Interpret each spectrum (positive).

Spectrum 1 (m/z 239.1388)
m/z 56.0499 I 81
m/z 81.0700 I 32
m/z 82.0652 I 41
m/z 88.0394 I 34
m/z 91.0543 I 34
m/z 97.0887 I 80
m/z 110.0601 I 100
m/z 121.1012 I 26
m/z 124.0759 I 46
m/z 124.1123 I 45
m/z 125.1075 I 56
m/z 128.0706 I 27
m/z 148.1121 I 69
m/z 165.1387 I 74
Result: Best ion formula, uncertain: C12H19N2O3+. The call may need more than this one scan. Estimated probability 0.78. Elutes at 167 s.
Peak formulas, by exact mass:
  m/z 165.1387 C10H17N2+ (C2H2O3 lost)
  m/z 148.1121 C10H14N+ (C2H5NO3 lost)
  m/z 128.0706 C6H10NO2+
  m/z 125.1075 C7H13N2+
  m/z 124.1123 C8H14N+
  m/z 124.0759 C7H10NO+
  m/z 121.1012 C9H13+
  m/z 110.0601 C6H8NO+
  m/z 91.0543 C7H7+
  m/z 88.0394 C3H6NO2+
  m/z 82.0652 C5H8N+
  m/z 81.0700 C6H9+
  m/z 56.0499 C3H6N+

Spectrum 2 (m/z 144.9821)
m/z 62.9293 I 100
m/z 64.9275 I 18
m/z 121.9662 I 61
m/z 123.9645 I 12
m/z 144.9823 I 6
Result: Likely inorganic or metal-containing ion. Estimated probability 0.80. Elutes at 174 s.

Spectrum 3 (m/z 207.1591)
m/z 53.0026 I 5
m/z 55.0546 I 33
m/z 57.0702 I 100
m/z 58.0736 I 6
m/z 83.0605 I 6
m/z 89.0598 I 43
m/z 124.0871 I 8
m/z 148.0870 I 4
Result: [M+H]+ of C10H22O4; a weak lead is Triethylene glycol monobutyl ether, CCCCOCCOCCOCCO or something close to it. Likely class: Organooxygen compounds. Estimated probability 0.54. Elutes at 179 s.
Possible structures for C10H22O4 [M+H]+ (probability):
  Triethylene glycol monobutyl ether, CCCCOCCOCCOCCO: 0.38
  none of these: 0.62
Peak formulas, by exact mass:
  m/z 89.0598 C4H9O2+
  m/z 57.0702 C4H9+
  m/z 55.0546 C4H7+
  m/z 53.0026 C3HO+

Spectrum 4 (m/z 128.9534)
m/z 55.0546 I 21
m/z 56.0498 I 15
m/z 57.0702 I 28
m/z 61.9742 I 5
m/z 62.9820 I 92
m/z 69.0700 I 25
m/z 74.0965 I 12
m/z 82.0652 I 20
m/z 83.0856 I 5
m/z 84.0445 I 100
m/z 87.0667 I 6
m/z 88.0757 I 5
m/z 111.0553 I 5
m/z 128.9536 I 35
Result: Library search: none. Formula: undetermined. Elutes at 181 s.

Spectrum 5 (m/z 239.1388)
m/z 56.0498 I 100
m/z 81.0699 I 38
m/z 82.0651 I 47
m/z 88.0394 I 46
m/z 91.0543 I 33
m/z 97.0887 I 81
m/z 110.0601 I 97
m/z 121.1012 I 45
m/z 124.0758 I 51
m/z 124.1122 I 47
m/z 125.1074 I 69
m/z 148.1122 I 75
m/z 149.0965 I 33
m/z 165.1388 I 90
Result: Best ion formula, uncertain: C12H19N2O3+. The call may need more than this one scan. Estimated probability 0.78. Elutes at 188 s.
Peak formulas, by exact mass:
  m/z 165.1388 C10H17N2+ (C2H2O3 lost)
  m/z 149.0965 C10H13O+ (C2H6N2O2 lost)
  m/z 148.1122 C10H14N+ (C2H5NO3 lost)
  m/z 125.1074 C7H13N2+
  m/z 124.1122 C8H14N+
  m/z 124.0758 C7H10NO+
  m/z 121.1012 C9H13+
  m/z 110.0601 C6H8NO+
  m/z 91.0543 C7H7+
  m/z 88.0394 C3H6NO2+
  m/z 82.0651 C5H8N+
  m/z 81.0699 C6H9+
  m/z 56.0498 C3H6N+

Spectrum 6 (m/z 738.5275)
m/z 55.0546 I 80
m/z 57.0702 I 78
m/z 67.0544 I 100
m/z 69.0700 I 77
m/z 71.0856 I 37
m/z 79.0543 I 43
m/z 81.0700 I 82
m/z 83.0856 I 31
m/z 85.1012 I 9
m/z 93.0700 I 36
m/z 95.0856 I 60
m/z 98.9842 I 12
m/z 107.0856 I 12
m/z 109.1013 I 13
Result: Best ion formula, uncertain: C38H77NO10P+. Elutes at 193 s.
Peak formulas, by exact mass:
  m/z 109.1013 C8H13+
  m/z 107.0856 C8H11+
  m/z 98.9842 H4O4P+
  m/z 95.0856 C7H11+
  m/z 93.0700 C7H9+
  m/z 85.1012 C6H13+
  m/z 83.0856 C6H11+
  m/z 81.0700 C6H9+
  m/z 79.0543 C6H7+
  m/z 71.0856 C5H11+
  m/z 69.0700 C5H9+
  m/z 67.0544 C5H7+
  m/z 57.0702 C4H9+
  m/z 55.0546 C4H7+

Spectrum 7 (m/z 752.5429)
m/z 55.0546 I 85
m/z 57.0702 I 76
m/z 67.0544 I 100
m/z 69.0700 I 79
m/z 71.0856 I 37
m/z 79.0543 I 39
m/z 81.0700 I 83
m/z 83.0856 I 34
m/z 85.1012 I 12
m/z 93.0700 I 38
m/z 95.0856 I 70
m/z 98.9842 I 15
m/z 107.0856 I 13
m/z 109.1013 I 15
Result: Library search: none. Tentative formulas, best first: C39H79NO10P+, score 0.86. The first would be C39H78NO10P as [M+H]+. Under C39H79NO10P+: peaks explained: 109.1013 C8H13+, 107.0856 C8H11+, 98.9842 H4O4P+, 95.0856 C7H11+, 93.0700 C7H9+, 85.1012 C6H13+, 83.0856 C6H11+, 81.0700 C6H9+, 79.0543 C6H7+, 71.0856 C5H11+, 69.0700 C5H9+, 67.0544 C5H7+, 57.0702 C4H9+, 55.0546 C4H7+. Elutes at 194 s.

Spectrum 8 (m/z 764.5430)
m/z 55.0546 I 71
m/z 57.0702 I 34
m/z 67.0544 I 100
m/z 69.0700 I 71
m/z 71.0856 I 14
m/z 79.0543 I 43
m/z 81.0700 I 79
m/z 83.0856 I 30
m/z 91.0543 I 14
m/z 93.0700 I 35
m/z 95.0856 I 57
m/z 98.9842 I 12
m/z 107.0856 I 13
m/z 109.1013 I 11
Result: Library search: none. Formula: undetermined. Fragments with one fitting formula: 109.1013 C8H13+, 107.0856 C8H11+, 95.0856 C7H11+, 93.0700 C7H9+, 91.0543 C7H7+, 83.0856 C6H11+, 81.0700 C6H9+, 79.0543 C6H7+, 71.0856 C5H11+, 69.0700 C5H9+, 67.0544 C5H7+, 57.0702 C4H9+, 55.0546 C4H7+. Elutes at 195 s.

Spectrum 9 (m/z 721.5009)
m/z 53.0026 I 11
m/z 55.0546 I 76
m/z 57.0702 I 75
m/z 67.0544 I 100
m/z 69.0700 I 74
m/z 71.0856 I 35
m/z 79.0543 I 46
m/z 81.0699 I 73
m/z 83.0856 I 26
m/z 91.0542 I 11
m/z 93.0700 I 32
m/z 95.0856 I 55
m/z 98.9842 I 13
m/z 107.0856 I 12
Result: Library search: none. Tentative formulas, best first: C38H74O10P+, score 0.89. The first would be C38H73O10P as [M+H]+. Under C38H74O10P+: fragment formulas: 107.0856 C8H11+, 98.9842 H4O4P+, 95.0856 C7H11+, 93.0700 C7H9+, 91.0542 C7H7+, 83.0856 C6H11+, 81.0699 C6H9+, 79.0543 C6H7+, 71.0856 C5H11+, 69.0700 C5H9+, 67.0544 C5H7+, 57.0702 C4H9+, 55.0546 C4H7+, 53.0026 C3HO+. Elutes at 196 s.

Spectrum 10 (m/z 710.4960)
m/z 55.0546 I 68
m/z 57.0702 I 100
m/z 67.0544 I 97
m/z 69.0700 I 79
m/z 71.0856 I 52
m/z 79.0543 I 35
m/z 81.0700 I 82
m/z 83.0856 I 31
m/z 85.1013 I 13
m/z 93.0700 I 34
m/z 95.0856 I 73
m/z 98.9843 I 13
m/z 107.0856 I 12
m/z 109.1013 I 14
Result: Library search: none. Tentative formulas, best first: C36H73NO10P+, score 0.55. Under C36H73NO10P+: fragment formulas: 109.1013 C8H13+, 107.0856 C8H11+, 98.9843 H4O4P+, 95.0856 C7H11+, 93.0700 C7H9+, 85.1013 C6H13+, 83.0856 C6H11+, 81.0700 C6H9+, 79.0543 C6H7+, 71.0856 C5H11+, 69.0700 C5H9+, 67.0544 C5H7+, 57.0702 C4H9+, 55.0546 C4H7+. Elutes at 197 s.

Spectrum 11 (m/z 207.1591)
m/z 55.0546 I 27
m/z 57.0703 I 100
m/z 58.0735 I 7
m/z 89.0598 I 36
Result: [M+H]+ of C10H22O4; a weak lead is Triethylene glycol monobutyl ether, CCCCOCCOCCOCCO or something close to it. Likely class: Organooxygen compounds. Estimated probability 0.54. Elutes at 200 s.
Possible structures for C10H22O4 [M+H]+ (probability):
  Triethylene glycol monobutyl ether, CCCCOCCOCCOCCO: 0.38
  none of these: 0.62
Peak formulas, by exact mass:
  m/z 89.0598 C4H9O2+
  m/z 57.0703 C4H9+
  m/z 55.0546 C4H7+

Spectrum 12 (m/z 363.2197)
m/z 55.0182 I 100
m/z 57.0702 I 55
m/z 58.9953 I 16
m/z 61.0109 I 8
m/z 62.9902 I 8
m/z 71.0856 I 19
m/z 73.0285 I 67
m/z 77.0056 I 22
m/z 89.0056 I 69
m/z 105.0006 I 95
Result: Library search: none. Tentative formulas, best first: C18H35O5S+, score 0.32. Fragments with one fitting formula: 73.0285 C3H5O2+, 71.0856 C5H11+, 57.0702 C4H9+, 55.0182 C3H3O+. Elutes at 208 s.

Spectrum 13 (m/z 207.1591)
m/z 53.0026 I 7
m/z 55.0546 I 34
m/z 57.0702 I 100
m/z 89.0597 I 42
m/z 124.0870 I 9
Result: [M+H]+ of C10H22O4; a weak lead is Triethylene glycol monobutyl ether, CCCCOCCOCCOCCO or something close to it. Likely class: Organooxygen compounds. Estimated probability 0.54. Elutes at 211 s.
Possible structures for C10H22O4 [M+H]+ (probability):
  Triethylene glycol monobutyl ether, CCCCOCCOCCOCCO: 0.38
  none of these: 0.62
Peak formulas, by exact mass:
  m/z 89.0597 C4H9O2+
  m/z 57.0702 C4H9+
  m/z 55.0546 C4H7+
  m/z 53.0026 C3HO+

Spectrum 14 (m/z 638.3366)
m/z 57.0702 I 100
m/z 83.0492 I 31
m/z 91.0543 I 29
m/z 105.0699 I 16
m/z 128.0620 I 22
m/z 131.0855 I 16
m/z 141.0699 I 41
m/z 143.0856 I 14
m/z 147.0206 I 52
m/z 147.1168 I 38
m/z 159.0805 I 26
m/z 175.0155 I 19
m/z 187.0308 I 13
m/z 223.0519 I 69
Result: Best ion formula, uncertain: C33H54NO7P2+. This ion alone may not settle the call. Estimated probability 0.89. Elutes at 212 s.
Peak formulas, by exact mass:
  m/z 223.0519 C11H12O3P+
  m/z 175.0155 C6H8O4P+
  m/z 159.0805 C11H11O+
  m/z 147.1168 C11H15+
  m/z 147.0206 C5H8O3P+
  m/z 143.0856 C11H11+
  m/z 141.0699 C11H9+
  m/z 131.0855 C10H11+
  m/z 105.0699 C8H9+
  m/z 91.0543 C7H7+
  m/z 83.0492 C5H7O+
  m/z 57.0702 C4H9+

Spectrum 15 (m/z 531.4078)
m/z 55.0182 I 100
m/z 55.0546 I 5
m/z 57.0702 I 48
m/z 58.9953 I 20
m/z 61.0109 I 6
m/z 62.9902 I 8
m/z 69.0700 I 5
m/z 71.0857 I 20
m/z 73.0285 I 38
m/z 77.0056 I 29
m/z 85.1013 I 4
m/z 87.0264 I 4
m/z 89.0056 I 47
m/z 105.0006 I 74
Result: Best ion formula, uncertain: C30H59O5S+. Likely class: Carboxylic acids and derivatives. Estimated probability 0.81. Elutes at 213 s.
Peak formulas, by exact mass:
  m/z 105.0006 C3H5O2S+
  m/z 89.0056 C3H5OS+
  m/z 87.0264 C4H7S+
  m/z 85.1013 C6H13+
  m/z 77.0056 C2H5OS+
  m/z 73.0285 C3H5O2+
  m/z 71.0857 C5H11+
  m/z 69.0700 C5H9+
  m/z 62.9902 CH3OS+
  m/z 61.0109 C2H5S+
  m/z 58.9953 C2H3S+
  m/z 57.0702 C4H9+
  m/z 55.0546 C4H7+
  m/z 55.0182 C3H3O+

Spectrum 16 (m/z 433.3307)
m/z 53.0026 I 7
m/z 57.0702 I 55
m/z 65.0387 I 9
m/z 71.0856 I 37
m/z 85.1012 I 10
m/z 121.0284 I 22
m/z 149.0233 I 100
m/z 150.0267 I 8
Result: Ion C27H45O4+, likely [M+H]+ of C27H44O4; structure open. Likely class: Benzene and substituted derivatives. Estimated probability 0.99. Elutes at 214 s.
Possible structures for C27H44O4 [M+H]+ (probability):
  CC(C)CCCCCCCCOC(=O)c1ccccc1C(=O)OCCCCCC(C)C: 0.17
  CC(C)CCCCCCCOC(=O)c1ccccc1C(=O)OCCCCCCC(C)C: 0.14
  2-O-decyl 1-O-nonyl benzene-1,2-dicarboxylate, CCCCCCCCCCOC(=O)c1ccccc1C(=O)OCCCCCCCCC: 0.10
  2-O-(8-methylnonyl) 1-O-nonyl benzene-1,2-dicarboxylate, CCCCCCCCCOC(=O)c1ccccc1C(=O)OCCCCCCCC(C)C: 0.05
  none of these: 0.54
Peak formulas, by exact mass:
  m/z 149.0233 C8H5O3+
  m/z 121.0284 C7H5O2+
  m/z 85.1012 C6H13+
  m/z 71.0856 C5H11+
  m/z 65.0387 C5H5+
  m/z 57.0702 C4H9+
  m/z 53.0026 C3HO+

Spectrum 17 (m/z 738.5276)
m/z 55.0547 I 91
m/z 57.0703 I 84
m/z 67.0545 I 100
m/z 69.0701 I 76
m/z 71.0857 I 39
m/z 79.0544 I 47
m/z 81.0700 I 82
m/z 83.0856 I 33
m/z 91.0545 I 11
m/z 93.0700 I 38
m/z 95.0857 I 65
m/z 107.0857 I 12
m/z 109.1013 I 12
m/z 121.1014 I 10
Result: Best ion formula, uncertain: C38H77NO10P+. Elutes at 215 s.
Peak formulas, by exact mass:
  m/z 121.1014 C9H13+
  m/z 109.1013 C8H13+
  m/z 107.0857 C8H11+
  m/z 95.0857 C7H11+
  m/z 93.0700 C7H9+
  m/z 91.0545 C7H7+
  m/z 83.0856 C6H11+
  m/z 81.0700 C6H9+
  m/z 79.0544 C6H7+
  m/z 71.0857 C5H11+
  m/z 69.0701 C5H9+
  m/z 67.0545 C5H7+
  m/z 57.0703 C4H9+
  m/z 55.0547 C4H7+

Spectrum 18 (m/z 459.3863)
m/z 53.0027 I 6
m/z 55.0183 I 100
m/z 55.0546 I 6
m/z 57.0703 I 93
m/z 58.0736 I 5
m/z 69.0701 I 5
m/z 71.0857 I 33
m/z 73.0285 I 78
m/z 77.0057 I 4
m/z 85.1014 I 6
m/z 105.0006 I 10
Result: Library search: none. Tentative formulas, best first: C27H55O3S+, score 0.45. Fragments with one fitting formula: 85.1014 C6H13+, 73.0285 C3H5O2+, 71.0857 C5H11+, 57.0703 C4H9+, 55.0546 C4H7+, 55.0183 C3H3O+. Elutes at 216 s.

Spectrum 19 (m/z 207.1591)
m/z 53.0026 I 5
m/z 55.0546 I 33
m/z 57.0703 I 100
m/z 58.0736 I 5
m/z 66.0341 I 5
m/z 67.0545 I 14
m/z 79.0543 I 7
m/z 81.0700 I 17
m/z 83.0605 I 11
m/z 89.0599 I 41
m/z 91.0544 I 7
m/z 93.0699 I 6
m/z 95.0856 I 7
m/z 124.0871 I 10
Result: [M+H]+ of C10H22O4; a weak lead is Triethylene glycol monobutyl ether, CCCCOCCOCCOCCO or something close to it. Likely class: Organooxygen compounds. Estimated probability 0.52. Elutes at 222 s.
Possible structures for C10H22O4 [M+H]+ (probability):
  Triethylene glycol monobutyl ether, CCCCOCCOCCOCCO: 0.37
  none of these: 0.63
Peak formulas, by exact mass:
  m/z 95.0856 C7H11+
  m/z 93.0699 C7H9+
  m/z 91.0544 C7H7+
  m/z 89.0599 C4H9O2+
  m/z 81.0700 C6H9+
  m/z 79.0543 C6H7+
  m/z 67.0545 C5H7+
  m/z 57.0703 C4H9+
  m/z 55.0546 C4H7+
  m/z 53.0026 C3HO+

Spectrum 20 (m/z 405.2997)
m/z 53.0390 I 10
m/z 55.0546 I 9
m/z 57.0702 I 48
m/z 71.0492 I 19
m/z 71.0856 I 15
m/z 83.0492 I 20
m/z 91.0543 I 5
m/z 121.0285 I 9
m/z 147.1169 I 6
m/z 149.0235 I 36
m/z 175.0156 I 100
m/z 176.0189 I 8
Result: Best ion formula, uncertain: C25H41O4+. Estimated probability 0.52. Elutes at 227 s.
Peak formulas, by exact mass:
  m/z 149.0235 C8H5O3+
  m/z 147.1169 C11H15+
  m/z 121.0285 C7H5O2+
  m/z 91.0543 C7H7+
  m/z 83.0492 C5H7O+
  m/z 71.0856 C5H11+
  m/z 71.0492 C4H7O+
  m/z 57.0702 C4H9+
  m/z 55.0546 C4H7+
  m/z 53.0390 C4H5+

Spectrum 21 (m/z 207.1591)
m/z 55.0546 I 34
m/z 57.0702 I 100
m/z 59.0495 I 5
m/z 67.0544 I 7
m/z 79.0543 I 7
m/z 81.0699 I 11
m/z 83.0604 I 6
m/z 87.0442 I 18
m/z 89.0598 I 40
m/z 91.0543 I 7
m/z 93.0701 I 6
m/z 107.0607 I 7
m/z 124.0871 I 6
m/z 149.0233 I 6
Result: [M+H]+ of C10H22O4; a weak lead is Triethylene glycol monobutyl ether, CCCCOCCOCCOCCO or something close to it. Likely class: Organooxygen compounds. Estimated probability 0.51. Elutes at 232 s.
Possible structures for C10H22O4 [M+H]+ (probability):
  Triethylene glycol monobutyl ether, CCCCOCCOCCOCCO: 0.36
  none of these: 0.64
Peak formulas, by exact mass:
  m/z 93.0701 C7H9+
  m/z 91.0543 C7H7+
  m/z 89.0598 C4H9O2+
  m/z 87.0442 C4H7O2+
  m/z 81.0699 C6H9+
  m/z 79.0543 C6H7+
  m/z 67.0544 C5H7+
  m/z 59.0495 C3H7O+
  m/z 57.0702 C4H9+
  m/z 55.0546 C4H7+

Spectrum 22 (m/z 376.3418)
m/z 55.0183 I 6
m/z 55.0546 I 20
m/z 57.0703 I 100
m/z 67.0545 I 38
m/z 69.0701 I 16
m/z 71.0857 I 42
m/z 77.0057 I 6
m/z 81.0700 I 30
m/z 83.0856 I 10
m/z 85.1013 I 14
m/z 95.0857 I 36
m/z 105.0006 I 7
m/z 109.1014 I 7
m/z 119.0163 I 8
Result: Tentatively the lipid MG 18:0 (C21H42O4, [M+NH4]+). Estimated probability 0.51. Elutes at 234 s.
Peak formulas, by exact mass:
  m/z 109.1014 C8H13+
  m/z 95.0857 C7H11+
  m/z 85.1013 C6H13+
  m/z 83.0856 C6H11+
  m/z 81.0700 C6H9+
  m/z 71.0857 C5H11+
  m/z 69.0701 C5H9+
  m/z 67.0545 C5H7+
  m/z 57.0703 C4H9+
  m/z 55.0546 C4H7+
  m/z 55.0183 C3H3O+

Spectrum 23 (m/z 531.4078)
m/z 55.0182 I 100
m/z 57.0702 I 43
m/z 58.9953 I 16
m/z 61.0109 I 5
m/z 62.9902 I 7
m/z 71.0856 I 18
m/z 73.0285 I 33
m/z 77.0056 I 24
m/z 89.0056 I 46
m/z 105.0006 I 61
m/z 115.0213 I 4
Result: Best ion formula, uncertain: C30H59O5S+. Likely class: Carboxylic acids and derivatives. Estimated probability 0.77. Elutes at 234 s.
Peak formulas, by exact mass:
  m/z 115.0213 C5H7OS+
  m/z 105.0006 C3H5O2S+
  m/z 89.0056 C3H5OS+
  m/z 77.0056 C2H5OS+
  m/z 73.0285 C3H5O2+
  m/z 71.0856 C5H11+
  m/z 62.9902 CH3OS+
  m/z 61.0109 C2H5S+
  m/z 58.9953 C2H3S+
  m/z 57.0702 C4H9+
  m/z 55.0182 C3H3O+

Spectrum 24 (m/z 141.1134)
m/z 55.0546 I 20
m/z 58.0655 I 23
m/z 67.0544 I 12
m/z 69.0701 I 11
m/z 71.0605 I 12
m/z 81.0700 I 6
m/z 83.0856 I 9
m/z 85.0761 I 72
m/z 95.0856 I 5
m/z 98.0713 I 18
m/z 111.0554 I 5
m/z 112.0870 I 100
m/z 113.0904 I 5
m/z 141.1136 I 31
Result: Likely Methenamine, C1N2CN3CN1CN(C2)C3 (C6H12N4, [M+H]+). Likely class: Diazinanes. Estimated probability 0.86. Elutes at 234 s.
Possible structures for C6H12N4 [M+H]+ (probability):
  Methenamine, C1N2CN3CN1CN(C2)C3: 0.86
  none of these: 0.14
Peak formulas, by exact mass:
  m/z 141.1136 C6H13N4+ precursor
  m/z 112.0870 C5H10N3+ (CH3N lost)
  m/z 98.0713 C4H8N3+ (C2H5N lost)
  m/z 85.0761 C4H9N2+ (C2H4N2 lost)
  m/z 71.0605 C3H7N2+ (C3H6N2 lost)
  m/z 58.0655 C3H8N+ (C3H5N3 lost)
  m/z 55.0546 C4H7+ (C2H6N4 lost)

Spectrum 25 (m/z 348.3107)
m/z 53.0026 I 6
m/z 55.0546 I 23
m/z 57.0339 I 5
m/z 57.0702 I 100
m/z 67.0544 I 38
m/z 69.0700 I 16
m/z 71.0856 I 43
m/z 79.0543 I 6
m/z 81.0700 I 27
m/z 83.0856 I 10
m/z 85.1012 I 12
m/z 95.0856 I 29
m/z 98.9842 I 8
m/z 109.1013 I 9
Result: Tentatively the lipid MG 16:0 (C19H38O4, [M+NH4]+). Estimated probability 0.66. Elutes at 237 s.
Peak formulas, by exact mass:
  m/z 109.1013 C8H13+
  m/z 95.0856 C7H11+
  m/z 85.1012 C6H13+
  m/z 83.0856 C6H11+
  m/z 81.0700 C6H9+
  m/z 79.0543 C6H7+
  m/z 71.0856 C5H11+
  m/z 69.0700 C5H9+
  m/z 67.0544 C5H7+
  m/z 57.0702 C4H9+
  m/z 57.0339 C3H5O+
  m/z 55.0546 C4H7+
  m/z 53.0026 C3HO+

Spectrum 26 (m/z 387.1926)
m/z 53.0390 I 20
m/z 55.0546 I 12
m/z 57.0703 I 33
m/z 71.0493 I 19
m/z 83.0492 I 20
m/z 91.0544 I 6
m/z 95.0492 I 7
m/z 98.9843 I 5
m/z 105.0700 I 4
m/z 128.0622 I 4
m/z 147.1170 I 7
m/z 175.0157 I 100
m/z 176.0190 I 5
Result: Ion C19H32O6P+, likely [M+H]+ of C19H31O6P; structure open. Estimated probability 0.73. Elutes at 237 s.
Possible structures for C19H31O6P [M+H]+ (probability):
  CC(C)(C)c1ccc(OP2(=O)OCC(CO)(CO)CO2)c(C(C)(C)C)c1 (in silico): 0.17
  none of these: 0.83
Peak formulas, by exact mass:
  m/z 175.0157 C6H8O4P+
  m/z 147.1170 C11H15+
  m/z 105.0700 C8H9+
  m/z 98.9843 H4O4P+
  m/z 95.0492 C6H7O+
  m/z 91.0544 C7H7+
  m/z 83.0492 C5H7O+
  m/z 71.0493 C4H7O+
  m/z 57.0703 C4H9+
  m/z 55.0546 C4H7+
  m/z 53.0390 C4H5+

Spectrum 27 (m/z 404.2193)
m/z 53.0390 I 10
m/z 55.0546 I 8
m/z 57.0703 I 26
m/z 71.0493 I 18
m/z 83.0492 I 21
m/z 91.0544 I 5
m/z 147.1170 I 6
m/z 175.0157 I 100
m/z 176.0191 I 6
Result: Best ion formula, uncertain: C19H35NO6P+. This ion alone may not settle the call. Estimated probability 0.72. Elutes at 238 s.
Peak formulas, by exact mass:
  m/z 175.0157 C6H8O4P+
  m/z 147.1170 C11H15+
  m/z 91.0544 C7H7+
  m/z 83.0492 C5H7O+
  m/z 71.0493 C4H7O+
  m/z 57.0703 C4H9+
  m/z 55.0546 C4H7+
  m/z 53.0390 C4H5+

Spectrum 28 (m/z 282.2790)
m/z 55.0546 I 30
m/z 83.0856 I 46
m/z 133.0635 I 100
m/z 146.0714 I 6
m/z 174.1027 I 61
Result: Best ion formula, uncertain: C18H36NO+. Elutes at 247 s.

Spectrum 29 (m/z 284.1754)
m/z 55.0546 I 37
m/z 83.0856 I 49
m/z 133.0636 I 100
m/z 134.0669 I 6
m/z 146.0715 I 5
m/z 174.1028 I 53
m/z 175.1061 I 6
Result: [M+H]+ of C17H21N3O; best candidate, uncertain: N-(1-prop-2-enylbenzimidazol-2-yl)cyclohexanecarboxamide, C=CCn1c(NC(=O)C2CCCCC2)nc2ccccc21. Likely class: Benzimidazoles. Estimated probability 0.56. Elutes at 249 s.
Possible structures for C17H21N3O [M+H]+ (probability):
  N-(1-prop-2-enylbenzimidazol-2-yl)cyclohexanecarboxamide, C=CCn1c(NC(=O)C2CCCCC2)nc2ccccc21: 0.56
  none of these: 0.44
Peak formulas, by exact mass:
  m/z 174.1028 C10H12N3+
  m/z 146.0715 C8H8N3+
  m/z 133.0636 C7H7N3+•
  m/z 83.0856 C6H11+
  m/z 55.0546 C4H7+

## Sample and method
Species: Escherichia coli
MS platform: Exactive (Thermo Scientific)
Study design: Untargeted LC-MS metabolomics of Escherichia coli treated with eight antibacterial compounds, with blinded analysis to infer modes of action. An untreated control was followed over 4 h to show metabolome drift over time.
Data set: MetaboLights MTBLS464 - GNPS Untargeted Metabolomics To Ascertain Antibiotic Modes of Action
